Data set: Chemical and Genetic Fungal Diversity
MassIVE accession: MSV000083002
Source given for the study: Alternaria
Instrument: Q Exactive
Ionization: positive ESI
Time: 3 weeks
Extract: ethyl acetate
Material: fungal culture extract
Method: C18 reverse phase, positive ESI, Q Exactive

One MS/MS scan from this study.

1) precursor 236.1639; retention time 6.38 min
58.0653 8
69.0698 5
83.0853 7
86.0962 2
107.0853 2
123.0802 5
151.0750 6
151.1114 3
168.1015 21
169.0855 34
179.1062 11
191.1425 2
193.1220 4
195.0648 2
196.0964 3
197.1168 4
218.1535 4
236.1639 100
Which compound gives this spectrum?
Ion formula C14H22NO2+; adduct and structure open.
Peak formulas, by exact mass: 58.0653: C3H8N+; 69.0698: C5H9+; 83.0853: C6H11+; 86.0962: C5H12N+; 107.0853: C8H11+; 123.0802: C8H11O+; 151.0750: C9H11O2+ (C5H11N lost); 151.1114: C10H15O+ (C4H7NO lost); 168.1015: C9H14NO2+ (C5H8 lost); 179.1062: C11H15O2+ (C3H7N lost); 191.1425: C13H19O+ (CH3NO lost); 193.1220: C12H17O2+ (C2H5N lost); 218.1535: C14H20NO+ (H2O lost); 236.1639: C14H22NO2+ (precursor)
